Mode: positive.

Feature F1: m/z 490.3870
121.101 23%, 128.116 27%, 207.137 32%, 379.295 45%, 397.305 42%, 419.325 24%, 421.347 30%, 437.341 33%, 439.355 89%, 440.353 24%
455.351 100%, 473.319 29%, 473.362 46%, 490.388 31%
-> Ion formula probably C30H52NO4+. tR 490 s.

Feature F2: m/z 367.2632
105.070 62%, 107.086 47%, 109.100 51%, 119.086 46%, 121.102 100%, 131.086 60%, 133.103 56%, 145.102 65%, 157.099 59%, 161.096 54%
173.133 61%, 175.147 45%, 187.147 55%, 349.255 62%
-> Small ions: 157.099 C12H13+, 109.100 C8H13+. Formula: undetermined. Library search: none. tR 512 s.

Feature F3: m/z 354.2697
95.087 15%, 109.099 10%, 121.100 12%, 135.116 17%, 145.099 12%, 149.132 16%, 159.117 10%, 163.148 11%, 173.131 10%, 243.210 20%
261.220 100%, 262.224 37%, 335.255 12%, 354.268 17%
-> Formula: undetermined. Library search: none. tR 487 s.

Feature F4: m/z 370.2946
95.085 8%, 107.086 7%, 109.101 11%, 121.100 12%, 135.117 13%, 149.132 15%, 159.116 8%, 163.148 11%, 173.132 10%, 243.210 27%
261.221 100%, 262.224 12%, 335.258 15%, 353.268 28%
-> Small ions: 159.116 C12H15+, 109.101 C8H13+, 95.085 C7H11+. Formula: undetermined. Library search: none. tR 485 s.

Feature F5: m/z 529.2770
133.100 16%, 173.094 30% (C12H13O+), 181.100 20% (C14H13+), 251.143 19%, 263.141 60% (C19H19O+), 265.155 49% (C19H21O+), 275.147 17% (C13H23O6+), 280.153 17%, 281.152 17% (C19H21O2+), 283.177 36%
293.153 100%, 311.163 48% (C20H23O3+), 381.206 29%, 529.279 24% (C30H41O8+ precursor)
-> Ion formula probably C30H41O8+. tR 501 s.

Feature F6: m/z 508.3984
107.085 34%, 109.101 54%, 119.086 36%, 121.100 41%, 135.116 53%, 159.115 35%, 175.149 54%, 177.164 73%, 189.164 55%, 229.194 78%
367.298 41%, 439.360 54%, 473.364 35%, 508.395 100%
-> Composition C30H54NO5+; not identified further. tR 505 s.

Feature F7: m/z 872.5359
97.064 50% (C6H9O+), 119.082 47%, 121.099 50%, 123.077 44%, 133.104 75%, 137.092 42%, 149.096 52%, 229.142 76% (C12H21O4+), 259.210 71%, 269.173 68% (C15H25O4+)
275.202 64%, 333.242 85% (C24H31N+•), 335.258 100% (C24H33N+•), 349.242 59%
-> Ion formula probably C45H78NO15+. tR 504 s.

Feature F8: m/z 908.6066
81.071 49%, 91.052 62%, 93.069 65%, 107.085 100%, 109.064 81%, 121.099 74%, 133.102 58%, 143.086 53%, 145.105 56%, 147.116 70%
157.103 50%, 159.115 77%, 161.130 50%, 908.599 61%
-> Ion formula probably C50H86NO13+. tR 502 s.

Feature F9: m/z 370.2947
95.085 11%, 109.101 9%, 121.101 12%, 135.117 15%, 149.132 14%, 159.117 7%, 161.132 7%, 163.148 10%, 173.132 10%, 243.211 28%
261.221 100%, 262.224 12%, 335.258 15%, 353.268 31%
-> Losses from the precursor: NH3 to 353.268, H2O + NH3 to 335.258. Small ions: 163.148 C12H19+, 95.085 C7H11+. Formula: undetermined. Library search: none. tR 491 s.

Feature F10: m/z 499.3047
121.101 13%, 123.080 12% (C8H11O+), 173.093 5%, 185.096 5%, 211.147 6% (C16H19+), 241.158 36%, 253.195 9%, 271.204 16% (C19H27O+), 281.192 19%, 299.200 37%
421.344 5%, 439.283 100% (C28H39O4+ (loss of C2H4O2)), 440.286 16%, 499.301 20% (C30H43O6+ precursor)
-> Tentatively Euphohelioscopin A, CCCC=CC=CC(=O)OC1CC2C(C=C(C)C(=O)C3(OC(C)=O)CC(C)C(O)C3C=C1C)C2(C)C or a related isomer (C30H42O6, [M+H]+). Class: Prenol lipids. A better scan would help confirm this. tR 511 s.
Candidates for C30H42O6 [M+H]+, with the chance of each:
- Euphohelioscopin A, CCCC=CC=CC(=O)OC1CC2C(C=C(C)C(=O)C3(OC(C)=O)CC(C)C(O)C3C=C1C)C2(C)C 0.32
- none of these 0.68

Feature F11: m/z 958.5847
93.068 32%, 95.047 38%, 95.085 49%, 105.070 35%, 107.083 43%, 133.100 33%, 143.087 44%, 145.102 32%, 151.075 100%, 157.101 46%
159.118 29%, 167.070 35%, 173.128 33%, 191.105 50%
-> Small ions: 167.070 C9H11O3+, 157.101 C12H13+, 95.085 C7H11+, 93.068 C7H9+. Formula: undetermined. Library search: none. tR 500 s.

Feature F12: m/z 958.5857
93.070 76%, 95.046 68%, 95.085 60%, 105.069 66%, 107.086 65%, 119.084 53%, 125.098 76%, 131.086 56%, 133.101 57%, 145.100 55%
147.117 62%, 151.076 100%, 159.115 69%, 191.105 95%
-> Small ions: 159.115 C12H15+, 145.100 C11H13+, 119.084 C9H11+, 105.069 C8H9+, 95.085 C7H11+, 93.070 C7H9+. Formula: undetermined. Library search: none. tR 484 s.

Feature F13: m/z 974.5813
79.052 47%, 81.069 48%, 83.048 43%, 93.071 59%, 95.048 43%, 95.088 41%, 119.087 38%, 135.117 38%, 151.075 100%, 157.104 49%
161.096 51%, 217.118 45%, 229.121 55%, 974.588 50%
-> Small ions: 81.069 C6H9+. Formula: undetermined. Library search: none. tR 513 s.

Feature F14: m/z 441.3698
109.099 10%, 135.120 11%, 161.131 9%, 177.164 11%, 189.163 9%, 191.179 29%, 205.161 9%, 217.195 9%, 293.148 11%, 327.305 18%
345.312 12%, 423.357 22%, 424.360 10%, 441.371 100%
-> Composition C30H49O2+; not identified further. May be an in-source fragment. tR 515 s.

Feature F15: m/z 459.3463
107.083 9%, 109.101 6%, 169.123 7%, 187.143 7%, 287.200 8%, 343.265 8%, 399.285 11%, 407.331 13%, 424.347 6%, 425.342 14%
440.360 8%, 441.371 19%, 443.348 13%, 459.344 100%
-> Ion formula probably C29H47O4+. tR 509 s.

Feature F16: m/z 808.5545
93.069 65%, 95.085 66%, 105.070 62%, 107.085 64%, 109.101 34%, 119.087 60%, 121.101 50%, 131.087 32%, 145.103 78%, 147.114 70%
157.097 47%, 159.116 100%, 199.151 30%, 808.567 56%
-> Small ions: 159.116 C12H15+, 109.101 C8H13+, 107.085 C8H11+, 105.070 C8H9+, 95.085 C7H11+, 93.069 C7H9+. Formula: undetermined. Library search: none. tR 513 s.

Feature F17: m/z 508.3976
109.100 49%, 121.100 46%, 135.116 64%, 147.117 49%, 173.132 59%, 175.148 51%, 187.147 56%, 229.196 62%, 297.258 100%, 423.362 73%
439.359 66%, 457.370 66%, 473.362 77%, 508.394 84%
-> Ion formula probably C30H54NO5+. tR 489 s.

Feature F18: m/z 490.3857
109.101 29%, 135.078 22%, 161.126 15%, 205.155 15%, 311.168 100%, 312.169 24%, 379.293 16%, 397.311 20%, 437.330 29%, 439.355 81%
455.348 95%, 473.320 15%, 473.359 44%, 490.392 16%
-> Ion formula probably C30H52NO4+. A better scan would help confirm this. tR 505 s.

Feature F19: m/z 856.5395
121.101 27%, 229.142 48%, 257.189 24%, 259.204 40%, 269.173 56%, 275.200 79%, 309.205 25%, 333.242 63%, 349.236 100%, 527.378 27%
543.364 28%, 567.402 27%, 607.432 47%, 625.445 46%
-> Formula: undetermined. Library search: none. tR 485 s.

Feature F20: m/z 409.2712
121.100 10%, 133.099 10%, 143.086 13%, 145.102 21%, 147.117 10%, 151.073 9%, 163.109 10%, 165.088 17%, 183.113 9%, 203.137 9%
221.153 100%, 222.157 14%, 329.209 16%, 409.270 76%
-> Formula: undetermined. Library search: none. tR 495 s.

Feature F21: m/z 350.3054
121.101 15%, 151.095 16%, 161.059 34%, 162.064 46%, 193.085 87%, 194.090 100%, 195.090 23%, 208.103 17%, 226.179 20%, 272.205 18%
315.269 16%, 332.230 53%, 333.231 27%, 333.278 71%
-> Ion formula probably C22H40NO2+. Much of the strong signal is not assigned to this ion. tR 497 s.

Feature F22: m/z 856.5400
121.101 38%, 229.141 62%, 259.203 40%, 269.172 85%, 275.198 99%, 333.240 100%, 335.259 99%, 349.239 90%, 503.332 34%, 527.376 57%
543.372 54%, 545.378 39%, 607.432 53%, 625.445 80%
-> Formula: undetermined. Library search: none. tR 501 s.

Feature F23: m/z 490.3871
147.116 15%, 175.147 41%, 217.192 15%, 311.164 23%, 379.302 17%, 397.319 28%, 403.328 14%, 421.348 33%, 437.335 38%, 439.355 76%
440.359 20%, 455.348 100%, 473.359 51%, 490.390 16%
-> Composition C30H52NO4+; not identified further. tR 513 s.

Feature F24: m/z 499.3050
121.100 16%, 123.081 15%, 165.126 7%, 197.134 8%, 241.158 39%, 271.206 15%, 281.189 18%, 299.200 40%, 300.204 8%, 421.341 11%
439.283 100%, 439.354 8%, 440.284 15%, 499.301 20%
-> Tentatively Euphohelioscopin A, CCCC=CC=CC(=O)OC1CC2C(C=C(C)C(=O)C3(OC(C)=O)CC(C)C(O)C3C=C1C)C2(C)C or a related isomer (C30H42O6, [M+H]+). tR 509 s.

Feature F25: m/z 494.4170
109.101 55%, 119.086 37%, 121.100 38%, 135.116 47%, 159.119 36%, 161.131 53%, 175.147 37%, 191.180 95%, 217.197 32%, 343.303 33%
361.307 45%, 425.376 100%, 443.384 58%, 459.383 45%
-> Ion formula probably C30H56NO4+. tR 484 s.

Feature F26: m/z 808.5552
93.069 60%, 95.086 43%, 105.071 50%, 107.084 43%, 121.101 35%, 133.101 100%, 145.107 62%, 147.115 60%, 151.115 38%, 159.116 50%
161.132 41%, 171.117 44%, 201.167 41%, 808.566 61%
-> Small ions: 159.116 C12H15+, 145.107 C5H13N4O+, 93.069 C7H9+. Formula: undetermined. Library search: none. tR 498 s.

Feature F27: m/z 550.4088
105.068 6%, 109.100 6% (C8H13+), 119.086 8%, 121.101 15%, 135.115 7%, 147.115 11%, 165.126 18% (C11H17O+), 285.224 6%, 337.234 100% (C20H33O4+), 338.241 7%
455.348 80% (C30H47O3+ (loss of C2H9NO3)), 456.353 10%, 473.359 18% (C30H49O4+ (loss of C2H7NO2)), 515.373 17%
-> C32H56NO6+; most likely C32H52O6 as [M+NH4]+. No structure assigned. tR 503 s.

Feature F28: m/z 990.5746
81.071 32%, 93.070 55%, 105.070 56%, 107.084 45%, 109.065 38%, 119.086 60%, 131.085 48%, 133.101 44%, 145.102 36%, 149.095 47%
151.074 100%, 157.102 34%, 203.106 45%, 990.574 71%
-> Small ions: 149.095 C10H13O+, 131.085 C10H11+, 109.065 C7H9O+, 107.084 C8H11+, 105.070 C8H9+, 93.070 C7H9+. Formula: undetermined. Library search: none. tR 492 s.

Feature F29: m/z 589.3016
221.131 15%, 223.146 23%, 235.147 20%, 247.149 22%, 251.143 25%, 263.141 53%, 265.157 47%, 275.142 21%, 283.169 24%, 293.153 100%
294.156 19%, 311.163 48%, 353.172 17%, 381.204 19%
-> Formula: undetermined. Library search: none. tR 511 s.

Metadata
Sample origin: Euphorbia lagascae
Acquired on: maXis
Extract: ethyl acetate then acetonitrile
Setting: botanical garden greenhouse
Method: LC-MS/MS reverse phase C18, ESI positive, qTOF maXis II
Material: whole plant, pooled specimens
Project: Metabolomic profiles of 43 Euphorbia species
Tags: Euphorbia, LC-MS
